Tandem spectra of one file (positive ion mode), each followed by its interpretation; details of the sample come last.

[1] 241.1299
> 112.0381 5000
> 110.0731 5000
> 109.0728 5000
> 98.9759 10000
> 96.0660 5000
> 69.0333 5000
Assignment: Tentative composition C10H17N4O3+. Likely class: Carboxylic acids and derivatives. This scan alone may not settle the call. The spectrum may be mixed. Retention 7.0 min.
Peak assignments: 69.0333 = C4H5O+ | 112.0381 = C5H6NO2+

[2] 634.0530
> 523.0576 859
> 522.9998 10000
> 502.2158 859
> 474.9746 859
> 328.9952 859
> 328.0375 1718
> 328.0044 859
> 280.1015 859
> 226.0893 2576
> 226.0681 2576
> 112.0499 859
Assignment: Tentative composition C18H23N5NaO15P2+. This ion alone may not settle the call. Retention 7.0 min.
Peak assignments: 112.0499 = C4H6N3O+

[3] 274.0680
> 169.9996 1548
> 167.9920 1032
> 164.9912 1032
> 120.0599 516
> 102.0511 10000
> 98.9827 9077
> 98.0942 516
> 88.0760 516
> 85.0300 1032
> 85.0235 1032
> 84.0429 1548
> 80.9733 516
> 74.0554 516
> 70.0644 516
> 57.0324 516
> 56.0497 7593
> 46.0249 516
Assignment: Fragments with one fitting formula: 88.0760 C4H10NO+, 70.0644 C4H8N+, 57.0324 C3H5O+, 56.0497 C3H6N+. Retention 7.0 min.

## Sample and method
Species: Homo sapiens
Mass spectrometer: ABI Sciex 6600 TripleTOF
Sample: material: Cultured cells; strain: PLC/PRF/5 (PLC) hepatocellular carcinoma cell line; genotype: circLARP2 knockout; chromatography: HILIC; ACQUITY UPLC BEH Amide (100 x 2.1mm,1.7um)
Dataset: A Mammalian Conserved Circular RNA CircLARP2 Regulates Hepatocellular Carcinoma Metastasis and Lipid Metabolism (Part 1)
